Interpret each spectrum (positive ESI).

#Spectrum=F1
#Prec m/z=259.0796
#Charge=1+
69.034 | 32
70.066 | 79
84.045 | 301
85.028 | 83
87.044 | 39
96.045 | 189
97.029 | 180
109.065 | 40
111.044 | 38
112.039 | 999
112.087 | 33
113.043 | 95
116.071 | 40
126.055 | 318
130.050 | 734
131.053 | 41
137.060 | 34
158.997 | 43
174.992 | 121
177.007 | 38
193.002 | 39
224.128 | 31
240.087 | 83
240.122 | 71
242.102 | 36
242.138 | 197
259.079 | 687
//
Small ions: 130.050 C5H8NO3+, 126.055 C6H8NO2+, 112.039 C5H6NO2+, 97.029 C5H5O2+, 96.045 C5H6NO+, 85.028 C4H5O2+, 84.045 C4H6NO+, 70.066 C4H8N+. Often a marker: 84.045 (glutamate or glutamine fragment); isomers are possible. Eluted at 20 s.

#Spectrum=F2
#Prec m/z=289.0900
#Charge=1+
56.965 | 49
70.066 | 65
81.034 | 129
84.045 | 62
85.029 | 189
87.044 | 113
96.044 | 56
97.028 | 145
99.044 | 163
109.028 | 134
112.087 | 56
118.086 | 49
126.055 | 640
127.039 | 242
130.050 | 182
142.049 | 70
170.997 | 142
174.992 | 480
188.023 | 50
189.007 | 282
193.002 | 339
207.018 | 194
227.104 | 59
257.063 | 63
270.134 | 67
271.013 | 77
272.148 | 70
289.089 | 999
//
Small ions: 142.049 C6H8NO3+, 130.050 C5H8NO3+, 127.039 C6H7O3+, 118.086 C5H12NO2+, 112.087 C5H10N3+, 99.044 C5H7O2+, 87.044 C4H7O2+, 85.029 C4H5O2+, 84.045 C4H6NO+, 81.034 C5H5O+, 70.066 C4H8N+. Eluted at 21 s.

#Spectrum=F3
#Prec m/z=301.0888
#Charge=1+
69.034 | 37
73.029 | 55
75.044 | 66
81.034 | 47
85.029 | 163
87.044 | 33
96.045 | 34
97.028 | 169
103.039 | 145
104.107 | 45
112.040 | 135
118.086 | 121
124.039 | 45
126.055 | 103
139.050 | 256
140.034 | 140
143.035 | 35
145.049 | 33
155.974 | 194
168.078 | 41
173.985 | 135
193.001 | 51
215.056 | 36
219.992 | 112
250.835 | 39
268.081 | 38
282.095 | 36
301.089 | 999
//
Small ions: 118.086 C5H12NO2+, 103.039 C4H7O3+, 96.045 C5H6NO+, 87.044 C4H7O2+, 85.029 C4H5O2+, 81.034 C5H5O+, 75.044 C3H7O2+, 73.029 C3H5O2+, 69.034 C4H5O+. Eluted at 21 s.

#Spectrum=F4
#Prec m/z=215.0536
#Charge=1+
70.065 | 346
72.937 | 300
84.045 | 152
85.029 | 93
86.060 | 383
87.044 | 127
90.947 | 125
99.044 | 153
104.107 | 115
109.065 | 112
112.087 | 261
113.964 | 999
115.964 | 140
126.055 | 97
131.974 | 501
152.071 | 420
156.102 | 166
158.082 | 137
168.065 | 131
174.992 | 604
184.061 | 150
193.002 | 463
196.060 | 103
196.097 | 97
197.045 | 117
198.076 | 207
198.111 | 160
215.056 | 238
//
Small ions: 109.065 C7H9O+, 99.044 C5H7O2+, 87.044 C4H7O2+, 85.029 C4H5O2+, 84.045 C4H6NO+. Often a marker: 84.045 (glutamate or glutamine fragment); isomers are possible. Eluted at 21 s.

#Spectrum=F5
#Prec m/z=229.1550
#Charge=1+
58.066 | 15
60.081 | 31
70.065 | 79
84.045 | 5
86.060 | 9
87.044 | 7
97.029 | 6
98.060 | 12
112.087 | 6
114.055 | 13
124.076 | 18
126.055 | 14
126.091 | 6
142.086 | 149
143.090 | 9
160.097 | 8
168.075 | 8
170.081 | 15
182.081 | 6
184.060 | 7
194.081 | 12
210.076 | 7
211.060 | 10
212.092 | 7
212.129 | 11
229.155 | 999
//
Likely Tmap, CC(C(=O)N1CCCC1C(=O)[O-])[N+](C)(C)C (C11H21N2O3, [M]+). (p = 0.78). Eluted at 21 s.
Candidates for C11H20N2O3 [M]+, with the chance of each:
  Tmap, CC(C(=O)N1CCCC1C(=O)[O-])[N+](C)(C)C (0.78)
  not listed (0.22)
Peak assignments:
  229.155: C11H21N2O3+ precursor
  212.129: C11H18NO3+
  170.081: C8H12NO3+
  160.097: C7H14NO3+
  142.086: C7H12NO2+
  126.055: C6H8NO2+
  124.076: C7H10NO+
  114.055: C5H8NO2+
  98.060: C5H8NO+
  97.029: C5H5O2+
  87.044: C4H7O2+
  86.060: C4H8NO+
  70.065: C4H8N+ pyrrolinium (proline/pyrrolidine immonium)
  60.081: C3H10N+ protonated trimethylamine
  58.066: C3H8N+

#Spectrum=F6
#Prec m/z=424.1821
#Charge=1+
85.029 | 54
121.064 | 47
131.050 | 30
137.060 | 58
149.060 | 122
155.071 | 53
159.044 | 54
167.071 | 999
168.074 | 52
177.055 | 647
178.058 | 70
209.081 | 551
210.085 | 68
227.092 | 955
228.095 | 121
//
Tentatively COc1cc(C(O)C(CO)OC2OC(CO)C(O)C(O)C2O)cc(OC)c1O or a related isomer (C17H26O11, [M+NH4]+). (p = 0.51). Eluted at 21 s.
Candidates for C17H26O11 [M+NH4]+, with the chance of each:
  COc1cc(C(O)C(O)CO)cc(OC)c1OC1OC(CO)C(O)C(O)C1O (0.15)
  COc1cc(C(O)C(CO)OC2OC(CO)C(O)C(O)C2O)cc(OC)c1O (0.13)
  COc1cc(C(OC2OC(CO)C(O)C(O)C2O)C(O)CO)cc(OC)c1O (0.12)
  COc1cc(C(O)C(O)COC2OC(CO)C(O)C(O)C2O)cc(OC)c1O (0.03)
  not listed (0.57)
Peak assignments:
  227.092: C11H15O5+
  209.081: C11H13O4+
  177.055: C10H9O3+
  167.071: C9H11O3+
  159.044: C10H7O2+
  155.071: C8H11O3+
  149.060: C9H9O2+
  137.060: C8H9O2+
  121.064: C8H9O+
  85.029: C4H5O2+

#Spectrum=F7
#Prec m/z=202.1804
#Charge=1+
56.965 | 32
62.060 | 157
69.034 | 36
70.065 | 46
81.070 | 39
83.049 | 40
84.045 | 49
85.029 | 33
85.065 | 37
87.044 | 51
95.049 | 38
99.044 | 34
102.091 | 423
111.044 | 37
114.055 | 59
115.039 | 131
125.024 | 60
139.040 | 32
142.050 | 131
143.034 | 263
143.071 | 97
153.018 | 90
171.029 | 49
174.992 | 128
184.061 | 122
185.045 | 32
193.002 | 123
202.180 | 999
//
Ion C11H24NO2+, likely [M+H]+ of C11H23NO2; structure open. Eluted at 22 s.

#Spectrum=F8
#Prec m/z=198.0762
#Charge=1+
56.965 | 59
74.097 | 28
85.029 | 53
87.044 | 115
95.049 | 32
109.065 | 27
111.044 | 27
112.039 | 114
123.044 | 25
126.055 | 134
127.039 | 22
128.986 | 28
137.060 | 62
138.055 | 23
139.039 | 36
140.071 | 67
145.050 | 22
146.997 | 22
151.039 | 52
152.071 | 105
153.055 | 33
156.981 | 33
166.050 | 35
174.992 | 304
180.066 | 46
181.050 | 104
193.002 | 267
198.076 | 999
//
Reads as calcium adduct ion (CaC3H16N3O4+). (p = 0.56). Eluted at 22 s.

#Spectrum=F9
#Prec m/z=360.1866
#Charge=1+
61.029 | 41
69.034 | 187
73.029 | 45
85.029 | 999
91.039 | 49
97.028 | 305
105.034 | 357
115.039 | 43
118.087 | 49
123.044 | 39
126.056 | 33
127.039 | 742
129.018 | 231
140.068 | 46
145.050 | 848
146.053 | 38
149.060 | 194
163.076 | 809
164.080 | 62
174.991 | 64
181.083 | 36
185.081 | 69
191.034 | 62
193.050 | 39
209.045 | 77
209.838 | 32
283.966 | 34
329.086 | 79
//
Ion C13H30NO10+, likely [M+NH4]+ of C13H26O10; structure open. A better scan would help confirm this. (p = 0.79). Eluted at 22 s.
Peak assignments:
  191.034: C10H7O4+
  185.081: C9H13O4+
  163.076: C10H11O2+
  149.060: C9H9O2+
  145.050: C6H9O4+
  129.018: C5H5O4+
  127.039: C6H7O3+
  115.039: C5H7O3+
  105.034: C7H5O+
  97.028: C5H5O2+
  91.039: C3H7O3+
  85.029: C4H5O2+
  73.029: C3H5O2+
  69.034: C4H5O+
  61.029: C2H5O2+

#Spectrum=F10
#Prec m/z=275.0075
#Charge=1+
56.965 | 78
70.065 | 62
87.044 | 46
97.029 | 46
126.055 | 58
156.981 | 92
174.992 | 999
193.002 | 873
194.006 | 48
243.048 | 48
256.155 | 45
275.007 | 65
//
Likely metal adduct ion. (p = 0.89). Eluted at 22 s.

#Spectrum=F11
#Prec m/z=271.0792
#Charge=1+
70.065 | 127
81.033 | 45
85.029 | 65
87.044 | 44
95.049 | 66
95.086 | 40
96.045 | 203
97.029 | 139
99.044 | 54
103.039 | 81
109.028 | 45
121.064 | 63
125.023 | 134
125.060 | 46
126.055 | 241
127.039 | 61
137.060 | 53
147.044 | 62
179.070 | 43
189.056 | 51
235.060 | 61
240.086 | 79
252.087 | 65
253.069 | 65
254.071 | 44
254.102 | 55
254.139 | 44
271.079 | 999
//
Precursor loses H2O to 253.069. Small ions: 103.039 C4H7O3+, 87.044 C4H7O2+, 85.029 C4H5O2+, 70.065 C4H8N+. Often a marker: 70.065 (proline immonium); isomers are possible. Eluted at 23 s.

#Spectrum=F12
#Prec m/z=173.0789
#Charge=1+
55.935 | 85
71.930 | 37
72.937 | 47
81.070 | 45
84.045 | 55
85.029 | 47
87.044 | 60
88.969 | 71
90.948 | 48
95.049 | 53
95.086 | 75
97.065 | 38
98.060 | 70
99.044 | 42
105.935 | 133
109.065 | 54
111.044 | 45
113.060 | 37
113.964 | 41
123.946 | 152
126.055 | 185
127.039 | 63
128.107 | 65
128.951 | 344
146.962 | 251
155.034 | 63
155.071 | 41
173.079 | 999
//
Best ion formula, uncertain: C6H14NaO4+. A better scan would help confirm this. Much of the strong signal is not assigned to this ion. Eluted at 23 s.

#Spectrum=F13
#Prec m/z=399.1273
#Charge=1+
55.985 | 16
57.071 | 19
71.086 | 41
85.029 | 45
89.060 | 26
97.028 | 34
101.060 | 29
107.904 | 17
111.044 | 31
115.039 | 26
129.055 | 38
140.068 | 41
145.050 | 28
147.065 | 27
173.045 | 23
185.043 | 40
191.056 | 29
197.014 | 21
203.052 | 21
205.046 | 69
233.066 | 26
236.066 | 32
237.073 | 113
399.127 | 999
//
Ion C16H24NaO10+, likely [M+Na]+ of C16H24O10; structure open. (p = 0.81). Eluted at 23 s.
Peak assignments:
  399.127: C16H24NaO10+ precursor
  237.073: C10H14NaO5+
  236.066: C10H13NaO5+•
  233.066: C9H13O7+
  205.046: C9H10NaO4+
  203.052: C6H12NaO6+
  191.056: C7H11O6+
  185.043: C6H10NaO5+
  173.045: C7H9O5+
  147.065: C6H11O4+
  145.050: C6H9O4+
  129.055: C6H9O3+
  115.039: C5H7O3+
  111.044: C6H7O2+
  101.060: C5H9O2+
  97.028: C5H5O2+
  89.060: C4H9O2+
  85.029: C4H5O2+
  71.086: C5H11+
  57.071: C4H9+

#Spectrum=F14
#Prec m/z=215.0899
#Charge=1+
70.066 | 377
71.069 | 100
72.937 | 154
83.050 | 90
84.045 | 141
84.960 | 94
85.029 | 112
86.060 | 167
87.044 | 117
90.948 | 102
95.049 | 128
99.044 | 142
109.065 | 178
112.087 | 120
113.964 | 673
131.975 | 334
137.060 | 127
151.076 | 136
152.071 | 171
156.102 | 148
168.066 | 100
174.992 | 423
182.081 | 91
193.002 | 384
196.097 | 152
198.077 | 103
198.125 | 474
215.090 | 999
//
Small ions: 112.087 C5H10N3+, 109.065 C7H9O+, 99.044 C5H7O2+, 87.044 C4H7O2+, 86.060 C4H8NO+, 85.029 C4H5O2+, 84.045 C4H6NO+, 83.050 C5H7O+, 70.066 C4H8N+. Often a marker: 84.045 (glutamate or glutamine fragment), 70.066 (proline immonium); isomers are possible. Eluted at 23 s.

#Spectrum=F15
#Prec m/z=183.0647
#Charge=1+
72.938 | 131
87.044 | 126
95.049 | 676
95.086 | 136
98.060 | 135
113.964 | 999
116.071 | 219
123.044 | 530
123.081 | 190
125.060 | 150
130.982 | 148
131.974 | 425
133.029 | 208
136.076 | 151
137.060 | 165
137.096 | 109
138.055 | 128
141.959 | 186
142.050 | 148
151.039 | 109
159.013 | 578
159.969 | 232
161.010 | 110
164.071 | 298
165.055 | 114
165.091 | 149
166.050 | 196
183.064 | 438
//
The ion is C9H11O4+. A better scan would help confirm this. Much of the strong signal is not assigned to this ion. Eluted at 24 s.

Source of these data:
Species: Homo sapiens
Instrument: Q Exactive
Sample: method: C18 reverse phase, positive ESI, Q Exactive; extract: ethanol-water (9:1); material: arm skin swab; time: day 5
Keywords: SEED, untargeted metabolomics, fecal
